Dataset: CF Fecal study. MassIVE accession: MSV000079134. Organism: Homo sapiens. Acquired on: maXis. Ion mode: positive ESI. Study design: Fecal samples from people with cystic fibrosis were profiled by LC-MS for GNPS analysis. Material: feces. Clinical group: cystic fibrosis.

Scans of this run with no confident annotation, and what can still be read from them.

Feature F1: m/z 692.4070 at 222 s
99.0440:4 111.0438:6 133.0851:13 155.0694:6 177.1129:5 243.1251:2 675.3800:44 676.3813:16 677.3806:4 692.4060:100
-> C30H62NO16+; most likely C30H58O16 as [M+NH4]+. No structure assigned.
Structure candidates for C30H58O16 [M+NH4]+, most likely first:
  0.08 OCCOCCOCCOCCOCCOCCOC1COC2C(OCCOCCOCCOCCOCCOCCO)COC12 (in silico)
  0.04 O=C(O)CCCCC(=O)OCCOCCOCCOCCOCCOCCOCCOCCOCCOCCOCCOCCO
  0.03 O=C(CCCCC(=O)OCCOCCOCCOCCOCCOCCO)OCCOCCOCCOCCOCCOCCO (in silico)
  0.85 other
Fragment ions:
  692.4060 C30H62NO16+ (precursor)
  675.3800 C30H59O16+ loss of NH3
  155.0694 C8H11O3+
  133.0851 C6H13O3+
  111.0438 C6H7O2+
  99.0440 C5H7O2+

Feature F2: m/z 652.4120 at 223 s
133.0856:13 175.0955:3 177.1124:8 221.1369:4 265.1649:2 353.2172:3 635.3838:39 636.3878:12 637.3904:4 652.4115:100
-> Likely HO-PEG14-OH, OCCOCCOCCOCCOCCOCCOCCOCCOCCOCCOCCOCCOCCOCCO (C28H58O15, [M+NH4]+). Class: Organooxygen compounds.
Structure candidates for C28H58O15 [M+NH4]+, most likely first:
  0.81 HO-PEG14-OH, OCCOCCOCCOCCOCCOCCOCCOCCOCCOCCOCCOCCOCCOCCO
  0.19 other
Fragment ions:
  652.4115 C28H62NO15+ (precursor)
  635.3838 C28H59O15+ loss of NH3
  353.2172 C16H33O8+ (piece *CCOCCOCCOCCOCCOCCOCCOCCO)
  265.1649 C12H25O6+ (piece *CCOCCOCCOCCOCCOCCO)
  221.1369 C10H21O5+ (piece *CCOCCOCCOCCOCCO)
  177.1124 C8H17O4+ (piece *CCOCCOCCOCCO)
  175.0955 C8H15O4+
  133.0856 C6H13O3+ (piece *CCOCCOCCO)

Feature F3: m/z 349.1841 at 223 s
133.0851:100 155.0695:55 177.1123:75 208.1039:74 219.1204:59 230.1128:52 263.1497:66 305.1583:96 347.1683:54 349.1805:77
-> Best structure, with high confidence: heptaethylene glycol, OCCOCCOCCOCCOCCOCCOCCO (C14H30O8, [M+Na]+).
